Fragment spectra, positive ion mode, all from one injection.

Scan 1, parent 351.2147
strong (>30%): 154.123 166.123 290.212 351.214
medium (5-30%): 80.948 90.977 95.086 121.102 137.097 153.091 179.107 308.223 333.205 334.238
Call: Ion formula probably C18H32NaO5+. This scan alone may not settle the call. Some main peaks are unassigned, so the spectrum may be mixed. Observed at 4.4 min.

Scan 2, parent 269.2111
strong (>30%): 167.086
medium (5-30%): 67.055 [C5H7+] 69.070 [C5H9+] 71.086 [C5H11+] 81.070 [C6H9+] 83.086 [C6H11+] 93.070 [C7H9+] 95.086 [C7H11+] 99.080 [C6H11O+] 107.086 [C8H11+] 109.101 [C8H13+] 121.101 [C9H13+] 135.117 [C10H15+] 251.200 [C16H27O2+]
Call: Ion formula C16H29O3+; adduct and structure open. Observed at 4.4 min.

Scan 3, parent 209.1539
strong (>30%): 209.154 [C13H21O2+ (precursor)]
medium (5-30%): 105.034 [C7H5O+] 149.060 193.123 [C12H17O2+]
weak (<5%): 57.070 [C4H9+] 84.960 95.086 [C7H11+] 107.086 [C8H11+] 123.081 [C8H11O+] 125.096 [C8H13O+] 133.101 [C10H13+] 146.030 151.112 [C10H15O+] 153.091 [C9H13O2+]
Call: Ion formula probably C13H21O2+. Observed at 4.5 min.

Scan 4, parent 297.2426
strong (>30%): 67.055 [C5H7+] 81.070 [C6H9+] 95.086 [C7H11+] 109.101 [C8H13+] 279.232 [C18H31O2+]
medium (5-30%): 69.070 [C5H9+] 83.086 [C6H11+] 93.070 [C7H9+] 107.086 [C8H11+] 113.096 [C7H13O+] 121.101 [C9H13+] 123.117 [C9H15+] 135.117 [C10H15+] 137.133 [C10H17+]
Call: Tentatively the lipid FA 18:1;O2 (C18H34O4, [M+H-H2O]+). Observed at 4.5 min.

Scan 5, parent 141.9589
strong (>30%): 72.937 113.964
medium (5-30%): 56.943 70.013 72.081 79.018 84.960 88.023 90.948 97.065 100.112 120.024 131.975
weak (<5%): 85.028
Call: Likely inorganic or metal-containing ion. Observed at 4.5 min.

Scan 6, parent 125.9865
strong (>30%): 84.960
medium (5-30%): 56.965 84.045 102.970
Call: Reads as calcium adduct ion (CaC3H4NO2+). Observed at 4.5 min.

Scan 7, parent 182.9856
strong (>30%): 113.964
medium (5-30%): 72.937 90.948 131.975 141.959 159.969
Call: Likely inorganic or metal-containing ion. Observed at 4.6 min.

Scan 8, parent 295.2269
strong (>30%): 81.070 [C6H9+] 90.977 154.123 277.216 [C18H29O2+]
medium (5-30%): 67.055 [C5H7+] 93.070 [C7H9+] 95.086 [C7H11+] 107.086 [C8H11+] 109.101 [C8H13+] 121.101 [C9H13+] 137.096 [C9H13O+] 166.123 278.210 295.227 [C18H31O3+ (precursor)]
Call: Ion formula C18H31O3+; adduct and structure open. Observed at 4.6 min.

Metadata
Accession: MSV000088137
